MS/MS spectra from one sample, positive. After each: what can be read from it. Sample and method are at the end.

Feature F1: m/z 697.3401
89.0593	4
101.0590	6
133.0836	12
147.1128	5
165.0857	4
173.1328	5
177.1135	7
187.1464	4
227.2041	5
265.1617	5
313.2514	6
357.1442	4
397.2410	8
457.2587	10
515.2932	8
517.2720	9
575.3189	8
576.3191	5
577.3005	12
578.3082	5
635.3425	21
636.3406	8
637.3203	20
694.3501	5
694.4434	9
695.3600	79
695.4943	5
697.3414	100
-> Tentative composition C33H54NaO14+. A better scan would help confirm this. Elutes at 6.0 min.

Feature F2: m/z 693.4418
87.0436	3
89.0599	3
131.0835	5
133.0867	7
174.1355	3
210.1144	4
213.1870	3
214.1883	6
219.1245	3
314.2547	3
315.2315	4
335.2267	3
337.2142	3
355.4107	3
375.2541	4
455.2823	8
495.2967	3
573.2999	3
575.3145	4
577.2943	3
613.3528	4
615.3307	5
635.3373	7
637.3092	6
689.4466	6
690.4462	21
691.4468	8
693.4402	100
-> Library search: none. No confident formula. By mass alone: 89.0599 C4H9O2+, 87.0436 C4H7O2+. Commonly read as 89.0599 (polyethylene glycol unit), though other structures fit. Elutes at 5.9 min.

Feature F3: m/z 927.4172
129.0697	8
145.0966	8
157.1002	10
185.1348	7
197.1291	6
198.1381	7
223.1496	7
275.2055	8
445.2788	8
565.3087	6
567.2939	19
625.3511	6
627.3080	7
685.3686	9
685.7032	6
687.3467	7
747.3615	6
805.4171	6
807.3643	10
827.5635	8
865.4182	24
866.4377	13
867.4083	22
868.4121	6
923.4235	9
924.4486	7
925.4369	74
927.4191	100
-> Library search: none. No confident formula. By mass alone: 157.1002 C12H13+, 145.0966 C6H13N2O2+, 129.0697 C10H9+. Elutes at 6.0 min.

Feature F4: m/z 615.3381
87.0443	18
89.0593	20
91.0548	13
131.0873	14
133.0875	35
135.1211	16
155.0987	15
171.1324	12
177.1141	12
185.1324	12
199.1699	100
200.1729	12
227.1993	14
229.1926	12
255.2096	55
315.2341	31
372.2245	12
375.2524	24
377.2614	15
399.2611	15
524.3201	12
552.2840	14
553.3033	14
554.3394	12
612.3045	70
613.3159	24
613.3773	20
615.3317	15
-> Tentative composition C31H51O12+. A better scan would help confirm this. Elutes at 6.1 min.

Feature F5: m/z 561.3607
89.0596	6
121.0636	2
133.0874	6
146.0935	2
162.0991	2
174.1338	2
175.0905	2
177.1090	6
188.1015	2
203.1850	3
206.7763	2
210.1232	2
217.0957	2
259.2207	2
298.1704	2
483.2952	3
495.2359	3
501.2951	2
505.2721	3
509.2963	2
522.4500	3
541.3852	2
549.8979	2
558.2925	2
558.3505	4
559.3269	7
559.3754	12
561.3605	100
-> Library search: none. No confident formula. By mass alone: 174.1338 C6H16N5O+, 89.0596 C4H9O2+. Commonly read as 89.0596 (polyethylene glycol unit), though other structures fit. Elutes at 5.9 min.

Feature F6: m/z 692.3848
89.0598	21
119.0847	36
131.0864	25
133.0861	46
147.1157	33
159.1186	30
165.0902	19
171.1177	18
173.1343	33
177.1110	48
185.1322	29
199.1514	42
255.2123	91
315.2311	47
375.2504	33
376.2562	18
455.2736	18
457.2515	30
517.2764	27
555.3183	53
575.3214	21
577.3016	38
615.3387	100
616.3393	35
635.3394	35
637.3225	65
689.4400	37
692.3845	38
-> Tentative composition C33H58NO14+. A better scan would help confirm this. Elutes at 6.1 min.
Assigned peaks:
  692.3845 = C33H58NO14+ precursor
  615.3387 = C31H51O12+ loss of C2H7NO2
  577.3016 = C31H45O10+
  575.3214 = C32H47O9+
  375.2504 = C23H35O4+
  315.2311 = C21H31O2+
  185.1322 = C14H17+
  165.0902 = C10H13O2+
  147.1157 = C11H15+
  119.0847 = C9H11+
  89.0598 = C4H9O2+

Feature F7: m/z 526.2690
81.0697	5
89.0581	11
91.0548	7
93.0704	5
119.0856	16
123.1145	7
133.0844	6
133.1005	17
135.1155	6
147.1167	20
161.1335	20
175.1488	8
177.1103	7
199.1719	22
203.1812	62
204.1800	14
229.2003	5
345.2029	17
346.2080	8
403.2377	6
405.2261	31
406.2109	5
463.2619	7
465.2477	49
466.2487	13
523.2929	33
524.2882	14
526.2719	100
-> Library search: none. No confident formula. By mass alone: 147.1167 C11H15+, 119.0856 C9H11+, 93.0704 C7H9+, 91.0548 C7H7+, 81.0697 C6H9+. Elutes at 6.1 min.

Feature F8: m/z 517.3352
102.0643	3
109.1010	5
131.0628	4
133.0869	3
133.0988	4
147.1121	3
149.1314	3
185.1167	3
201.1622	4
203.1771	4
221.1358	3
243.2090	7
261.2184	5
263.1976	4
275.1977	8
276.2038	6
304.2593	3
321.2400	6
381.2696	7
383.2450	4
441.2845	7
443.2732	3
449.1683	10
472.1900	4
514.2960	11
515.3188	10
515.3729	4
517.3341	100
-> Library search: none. No confident formula. By mass alone: 149.1314 C11H17+, 147.1121 C6H15N2O2+, 109.1010 C8H13+. Elutes at 5.9 min.

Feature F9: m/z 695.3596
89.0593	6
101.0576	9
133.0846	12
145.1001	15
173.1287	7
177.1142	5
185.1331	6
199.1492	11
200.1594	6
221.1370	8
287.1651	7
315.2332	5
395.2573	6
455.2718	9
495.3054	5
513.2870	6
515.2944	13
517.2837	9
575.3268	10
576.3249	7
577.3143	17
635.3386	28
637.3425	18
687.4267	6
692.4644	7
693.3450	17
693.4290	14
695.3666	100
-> Tentative composition C36H55O13+. A better scan would help confirm this. Elutes at 6.0 min.

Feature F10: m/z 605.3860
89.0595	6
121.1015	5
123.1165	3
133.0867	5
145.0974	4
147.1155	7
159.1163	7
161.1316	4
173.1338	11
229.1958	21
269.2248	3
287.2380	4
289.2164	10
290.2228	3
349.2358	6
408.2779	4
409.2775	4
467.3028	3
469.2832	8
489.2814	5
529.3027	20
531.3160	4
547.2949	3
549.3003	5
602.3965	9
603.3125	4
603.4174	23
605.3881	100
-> Ion formula C29H58NaO11+; adduct and structure open. This ion alone may not settle the call. Elutes at 5.9 min.

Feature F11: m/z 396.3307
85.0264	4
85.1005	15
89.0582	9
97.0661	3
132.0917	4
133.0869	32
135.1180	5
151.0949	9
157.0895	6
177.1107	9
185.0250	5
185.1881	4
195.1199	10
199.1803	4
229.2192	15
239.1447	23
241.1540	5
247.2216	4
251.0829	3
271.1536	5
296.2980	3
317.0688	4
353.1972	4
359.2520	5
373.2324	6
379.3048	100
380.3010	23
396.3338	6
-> Ion formula C20H46NO6+; adduct and structure open. Likely class: Organooxygen compounds. A better scan would help confirm this. Elutes at 5.9 min.
Assigned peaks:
  396.3338 = C20H46NO6+ precursor
  380.3010 = C19H42NO6+ loss of CH4
  379.3048 = C20H43O6+ loss of NH3
  85.1005 = C6H13+

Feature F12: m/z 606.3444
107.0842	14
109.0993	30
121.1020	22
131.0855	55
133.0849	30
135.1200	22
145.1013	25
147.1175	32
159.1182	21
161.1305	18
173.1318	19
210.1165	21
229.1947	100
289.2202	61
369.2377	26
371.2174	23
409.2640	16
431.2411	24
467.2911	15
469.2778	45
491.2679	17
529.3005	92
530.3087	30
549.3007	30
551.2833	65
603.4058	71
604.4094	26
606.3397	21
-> Tentative composition C29H52NO12+. A better scan would help confirm this. Elutes at 6.0 min.

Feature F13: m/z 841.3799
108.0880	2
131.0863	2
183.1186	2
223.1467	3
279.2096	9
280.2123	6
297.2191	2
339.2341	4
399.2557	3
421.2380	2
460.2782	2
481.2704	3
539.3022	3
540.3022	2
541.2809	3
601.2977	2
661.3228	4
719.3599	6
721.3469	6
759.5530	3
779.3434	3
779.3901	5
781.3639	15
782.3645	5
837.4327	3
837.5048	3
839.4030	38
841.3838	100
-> Tentative composition C41H54N8NaO10+. A better scan would help confirm this. Elutes at 6.0 min.
Assigned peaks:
  841.3838 = C41H54N8NaO10+ precursor
  781.3639 = C39H50N8NaO8+ loss of C2H4O2
  779.3434 = C39H48N8NaO8+ loss of C2H6O2
  279.2096 = C21H27+
  223.1467 = C17H19+
  131.0863 = C10H11+

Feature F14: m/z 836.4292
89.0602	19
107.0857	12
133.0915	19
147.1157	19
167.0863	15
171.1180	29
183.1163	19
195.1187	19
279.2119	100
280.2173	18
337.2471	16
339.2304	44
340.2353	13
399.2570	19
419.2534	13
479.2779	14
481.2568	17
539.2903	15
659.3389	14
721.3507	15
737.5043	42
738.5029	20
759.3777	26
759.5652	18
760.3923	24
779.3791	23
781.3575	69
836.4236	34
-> Tentative composition C39H66NO18+. This ion alone may not settle the call. Elutes at 6.0 min.

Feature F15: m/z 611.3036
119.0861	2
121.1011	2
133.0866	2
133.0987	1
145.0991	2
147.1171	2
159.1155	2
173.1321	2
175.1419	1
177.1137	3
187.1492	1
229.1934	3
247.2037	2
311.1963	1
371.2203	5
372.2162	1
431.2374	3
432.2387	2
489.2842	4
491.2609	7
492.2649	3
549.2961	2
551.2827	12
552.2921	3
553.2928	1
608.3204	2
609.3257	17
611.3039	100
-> Tentative composition C29H48NaO12+. A better scan would help confirm this. Elutes at 6.0 min.
Assigned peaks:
  611.3039 = C29H48NaO12+ precursor
  431.2374 = C23H36NaO6+
  371.2203 = C21H32NaO4+
  311.1963 = C19H28NaO2+
  173.1321 = C13H17+
  159.1155 = C12H15+
  147.1171 = C11H15+
  121.1011 = C9H13+
  119.0861 = C9H11+

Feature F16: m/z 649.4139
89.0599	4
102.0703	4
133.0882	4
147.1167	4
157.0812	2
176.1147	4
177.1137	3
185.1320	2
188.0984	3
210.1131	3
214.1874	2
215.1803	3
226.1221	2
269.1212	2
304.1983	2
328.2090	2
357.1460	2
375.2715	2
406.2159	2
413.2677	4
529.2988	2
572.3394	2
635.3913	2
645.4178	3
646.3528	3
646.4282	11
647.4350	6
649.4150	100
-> Ion formula C31H62NaO12+; adduct and structure open. This ion alone may not settle the call. Elutes at 5.9 min.

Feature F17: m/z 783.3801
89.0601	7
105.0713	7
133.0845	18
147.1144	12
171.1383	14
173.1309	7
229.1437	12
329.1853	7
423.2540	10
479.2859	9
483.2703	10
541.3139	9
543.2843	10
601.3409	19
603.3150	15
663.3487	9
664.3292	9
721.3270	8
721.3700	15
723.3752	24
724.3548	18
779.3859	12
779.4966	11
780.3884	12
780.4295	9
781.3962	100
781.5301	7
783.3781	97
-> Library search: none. No confident formula. Losses from the precursor: C6H12O6 to 603.3150. By mass alone: 171.1383 C10H19O2+, 89.0601 C4H9O2+. Elutes at 6.0 min.

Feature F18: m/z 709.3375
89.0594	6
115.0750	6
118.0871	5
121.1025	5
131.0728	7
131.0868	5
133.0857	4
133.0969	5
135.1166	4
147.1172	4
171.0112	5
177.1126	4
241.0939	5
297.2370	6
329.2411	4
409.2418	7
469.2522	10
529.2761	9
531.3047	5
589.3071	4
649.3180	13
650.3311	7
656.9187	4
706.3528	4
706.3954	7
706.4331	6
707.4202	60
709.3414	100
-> Tentative composition C34H54NaO14+. A better scan would help confirm this. Elutes at 6.0 min.

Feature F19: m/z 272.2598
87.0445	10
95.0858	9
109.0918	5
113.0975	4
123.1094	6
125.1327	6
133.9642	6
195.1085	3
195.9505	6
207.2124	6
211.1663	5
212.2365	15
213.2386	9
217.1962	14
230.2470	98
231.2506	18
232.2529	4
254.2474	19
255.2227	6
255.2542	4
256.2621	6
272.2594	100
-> Ion C16H34NO2+, likely [M+H]+ of C16H33NO2; structure open. A better scan would help confirm this. Elutes at 6.0 min.
Assigned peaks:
  272.2594 = C16H34NO2+ precursor
  254.2474 = C16H32NO+ loss of H2O
  230.2470 = C14H32NO+ loss of C2H2O
  212.2365 = C14H30N+ loss of C2H4O2
  125.1327 = C9H17+
  95.0858 = C7H11+
  87.0445 = C4H7O2+
Structure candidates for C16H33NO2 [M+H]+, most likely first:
  N-dodecyl-N-(2-hydroxyethyl)acetamide, CCCCCCCCCCCCN(CCO)C(C)=O, p=18%
  not listed, p=82%

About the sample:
Organism: Homo sapiens
Mass spectrometer: maXis
Study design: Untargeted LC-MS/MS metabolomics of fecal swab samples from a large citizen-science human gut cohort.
Material: feces
Extract: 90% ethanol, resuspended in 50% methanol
Clinical group: healthy
Study: AmericanGut3K dataset
